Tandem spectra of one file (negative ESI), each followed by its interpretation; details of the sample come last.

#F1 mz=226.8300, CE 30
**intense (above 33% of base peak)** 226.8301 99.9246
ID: Reads as inorganic or metal-containing ion. This scan alone may not settle the call. Confidence 0.78. Observed at 74 s.

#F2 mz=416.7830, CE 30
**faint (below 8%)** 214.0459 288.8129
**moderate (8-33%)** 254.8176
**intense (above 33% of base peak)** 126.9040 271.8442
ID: Reads as inorganic or metal-containing ion. Confidence 0.80. Observed at 74 s.

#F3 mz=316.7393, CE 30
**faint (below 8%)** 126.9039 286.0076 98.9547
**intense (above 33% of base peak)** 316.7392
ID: Reads as inorganic or metal-containing ion. This scan alone may not settle the call. Confidence 0.78. Observed at 74 s.

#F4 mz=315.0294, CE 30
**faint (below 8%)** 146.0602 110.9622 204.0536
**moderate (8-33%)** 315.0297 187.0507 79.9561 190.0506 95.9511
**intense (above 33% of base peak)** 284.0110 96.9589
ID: Ion formula probably C11H11N2O7S-. Observed at 75 s.

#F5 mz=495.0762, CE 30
**intense (above 33% of base peak)** 112.9844 [C2F3O2-] 68.9944 [CF3-]
ID: Likely formula C17H18O10 ([M+CF3COO]-, ion C19H18F3O12-). This ion alone may not settle the call. Confidence 0.92. Observed at 76 s.

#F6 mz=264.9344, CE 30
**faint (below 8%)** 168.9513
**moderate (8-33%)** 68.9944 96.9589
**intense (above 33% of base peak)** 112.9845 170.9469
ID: Reads as inorganic or metal-containing ion. Confidence 0.80. Observed at 77 s.

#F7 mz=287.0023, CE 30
**intense (above 33% of base peak)** 112.9844 [C2F3O2-] 68.9944 [CF3-]
ID: Tentatively Dehydroascorbic acid, O=C1OC(C(O)CO)C(=O)C1=O (C6H6O6, [M+CF3COO]-). This ion alone may not settle the call. Confidence 0.67. Observed at 77 s.

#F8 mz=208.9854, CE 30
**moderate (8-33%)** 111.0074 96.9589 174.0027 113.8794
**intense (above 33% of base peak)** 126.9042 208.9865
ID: Reads as inorganic or metal-containing ion. Confidence 0.65. Observed at 78 s.

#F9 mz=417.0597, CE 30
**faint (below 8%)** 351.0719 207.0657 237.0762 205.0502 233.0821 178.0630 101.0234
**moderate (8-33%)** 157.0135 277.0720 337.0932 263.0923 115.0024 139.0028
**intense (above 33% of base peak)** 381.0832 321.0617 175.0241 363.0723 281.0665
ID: The ion is C17H18ClO10-. This ion alone may not settle the call. Observed at 78 s.

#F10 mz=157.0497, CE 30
**moderate (8-33%)** 157.0502 [C7H9O4- precursor]
**intense (above 33% of base peak)** 113.0597 [C6H9O2-]
ID: Ion formula probably C7H9O4-. This ion alone may not settle the call. Confidence 0.58. Observed at 79 s.

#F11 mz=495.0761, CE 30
**intense (above 33% of base peak)** 112.9844 [C2F3O2-] 68.9944 [CF3-]
ID: Likely formula C17H18O10 ([M+CF3COO]-, ion C19H18F3O12-). This ion alone may not settle the call. Confidence 0.92. Observed at 80 s.

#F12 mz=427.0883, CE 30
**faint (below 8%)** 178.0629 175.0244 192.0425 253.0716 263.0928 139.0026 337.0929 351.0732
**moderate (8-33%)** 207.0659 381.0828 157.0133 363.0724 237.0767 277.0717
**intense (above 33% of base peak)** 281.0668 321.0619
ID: The ion is C18H19O12-. This ion alone may not settle the call. Observed at 80 s.

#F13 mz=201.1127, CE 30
**faint (below 8%)** 59.0126 [C2H3O2-] 166.8321 139.0760 [C8H11O2-] 173.0096 157.1230 157.0871 129.1434 116.0501
**moderate (8-33%)** 183.1026 164.8356
**intense (above 33% of base peak)** 201.1129 [C10H17O4- precursor] 139.1119 [C9H15O-]
ID: Ion formula probably C10H17O4-. The call may need more than this one scan. Confidence 0.76. Observed at 80 s.
Possible structures for C10H18O4 [M-H]- (probability): Sebacic acid, O=C(O)CCCCCCCCC(=O)O (24%) | 3,4-dimethyloctanedioic acid, CC(CCCC(=O)O)C(C)CC(=O)O (6%) | something else (70%)

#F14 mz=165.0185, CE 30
**intense (above 33% of base peak)** 121.0284 [C7H5O2-] 165.0186 [C8H5O4- precursor]
ID: Likely formula C8H6O4 ([M-H]-, ion C8H5O4-). This scan alone may not settle the call. Confidence 0.90. Observed at 80 s.

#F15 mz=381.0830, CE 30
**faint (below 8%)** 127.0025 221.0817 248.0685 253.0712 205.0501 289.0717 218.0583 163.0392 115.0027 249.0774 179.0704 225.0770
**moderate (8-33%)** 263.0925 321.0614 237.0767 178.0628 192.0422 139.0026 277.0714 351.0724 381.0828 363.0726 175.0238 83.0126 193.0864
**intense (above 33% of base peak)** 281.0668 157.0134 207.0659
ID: The ion is C17H17O10-. Observed at 81 s.

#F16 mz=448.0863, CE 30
**intense (above 33% of base peak)** 112.9845 [C2F3O2-] 68.9945 [CF3-]
ID: Ion formula probably C18H17F3NO9-. This ion alone may not settle the call. Confidence 0.72. Observed at 81 s.

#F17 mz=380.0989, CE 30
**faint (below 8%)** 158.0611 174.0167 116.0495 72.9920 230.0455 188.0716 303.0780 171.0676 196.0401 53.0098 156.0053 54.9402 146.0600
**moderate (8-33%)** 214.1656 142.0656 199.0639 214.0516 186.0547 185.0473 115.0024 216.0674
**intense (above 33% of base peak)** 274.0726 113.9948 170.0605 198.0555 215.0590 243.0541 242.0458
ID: The ion is C17H18NO9-. This ion alone may not settle the call. Observed at 81 s.

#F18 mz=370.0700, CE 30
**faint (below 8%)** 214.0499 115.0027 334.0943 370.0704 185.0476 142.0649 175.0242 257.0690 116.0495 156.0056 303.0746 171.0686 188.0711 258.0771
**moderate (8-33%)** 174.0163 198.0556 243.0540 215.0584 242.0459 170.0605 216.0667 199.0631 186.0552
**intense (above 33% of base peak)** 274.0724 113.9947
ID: The ion is C16H17ClNO7-. This ion alone may not settle the call. Observed at 81 s.

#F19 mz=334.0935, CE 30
**faint (below 8%)** 228.0655 [C13H10NO3-] 172.0764 [C11H10NO-] 72.9921 [C2HO3-]
**moderate (8-33%)** 142.0654 [C10H8N-] 115.0026 [C4H3O4-] 274.0721 156.0450 [C10H6NO-] 111.0076 [C5H3O3-] 185.0480 158.0605 [C10H8NO-] 99.0077 [C4H3O3-] 199.0638 172.0396 [C10H6NO2-] 214.0503 [C12H8NO3-] 71.0126 [C3H3O2-] 144.0446 [C9H6NO-] 125.0235 [C6H5O3-] 157.0524 [C10H7NO-•]
**intense (above 33% of base peak)** 113.9947 [C4H2O4-•] 170.0602 [C11H8NO-] 215.0588 198.0557 156.0057 [C6H4O5-•] 257.0694 116.0491 [C8H6N-] 186.0549 [C11H8NO2-] 242.0461 243.0544
ID: Ion formula probably C16H16NO7-. Confidence 0.74. Observed at 82 s.

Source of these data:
Organism: Arabidopsis thaliana
Instrument: Thermo Q Exactive HF hybrid Orbitrap
Sample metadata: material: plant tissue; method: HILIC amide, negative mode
Title: Arabidopsis Nit1 knockout metabolomics
